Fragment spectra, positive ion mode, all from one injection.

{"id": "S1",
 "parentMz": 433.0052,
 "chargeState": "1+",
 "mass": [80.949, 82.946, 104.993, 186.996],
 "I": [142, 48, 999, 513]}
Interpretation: Reads as salt cluster ion (C10H15O10Na6+). Estimated probability 0.87. RT = 1.2 min

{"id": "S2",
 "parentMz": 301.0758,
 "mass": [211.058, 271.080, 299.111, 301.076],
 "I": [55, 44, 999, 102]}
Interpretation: Ion formula probably C18H15NaOP+. Another ion of the same compound would help confirm this. Some main peaks are unassigned, so the spectrum may be mixed. RT = 1.5 min

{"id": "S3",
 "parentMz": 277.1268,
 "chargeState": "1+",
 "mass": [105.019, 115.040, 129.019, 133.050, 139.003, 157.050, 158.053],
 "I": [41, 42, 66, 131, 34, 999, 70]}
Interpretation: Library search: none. Formula candidates: C10H22NaO7+ (71% of fragment height). RT = 8.2 min

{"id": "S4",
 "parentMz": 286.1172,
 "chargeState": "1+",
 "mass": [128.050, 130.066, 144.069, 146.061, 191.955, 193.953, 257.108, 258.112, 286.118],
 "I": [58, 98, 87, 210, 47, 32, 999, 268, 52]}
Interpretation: Ion formula probably C18H13N4+. The selected precursor is its M+1 isotope peak. RT = 9.7 min

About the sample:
Organism or sample type: Homo sapiens
Acquired on: Q Exactive
Run details: material: cultured cells
Data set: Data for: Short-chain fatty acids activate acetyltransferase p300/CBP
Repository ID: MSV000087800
